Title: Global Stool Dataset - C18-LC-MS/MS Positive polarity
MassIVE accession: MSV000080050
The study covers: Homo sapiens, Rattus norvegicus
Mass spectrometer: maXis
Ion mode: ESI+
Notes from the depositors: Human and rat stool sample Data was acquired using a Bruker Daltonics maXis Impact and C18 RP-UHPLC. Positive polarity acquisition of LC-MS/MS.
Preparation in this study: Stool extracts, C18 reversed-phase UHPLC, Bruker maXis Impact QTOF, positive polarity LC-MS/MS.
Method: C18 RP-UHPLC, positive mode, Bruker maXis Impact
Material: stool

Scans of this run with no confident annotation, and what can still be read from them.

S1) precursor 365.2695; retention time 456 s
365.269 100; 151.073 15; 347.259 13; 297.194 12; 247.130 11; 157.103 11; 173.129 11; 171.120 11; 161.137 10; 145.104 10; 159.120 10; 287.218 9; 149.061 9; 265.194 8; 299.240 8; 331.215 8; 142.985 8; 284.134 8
Tentative composition C22H37O4+.

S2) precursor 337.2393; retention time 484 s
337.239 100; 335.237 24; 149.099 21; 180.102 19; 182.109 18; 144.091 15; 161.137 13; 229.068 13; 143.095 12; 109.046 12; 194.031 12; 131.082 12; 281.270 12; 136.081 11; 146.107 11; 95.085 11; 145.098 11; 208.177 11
Tentative composition C20H33O4+. A better scan would help confirm this. Some main peaks are unassigned, so the spectrum may be mixed.

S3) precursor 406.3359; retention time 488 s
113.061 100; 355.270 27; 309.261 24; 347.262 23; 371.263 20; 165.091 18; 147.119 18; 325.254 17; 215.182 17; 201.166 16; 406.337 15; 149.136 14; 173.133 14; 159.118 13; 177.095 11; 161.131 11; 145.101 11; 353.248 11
Losses from the precursor: C3H9N to 347.262. Small ions: 173.133 C13H17+, 145.101 C11H13+. No formula scored well. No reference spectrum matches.
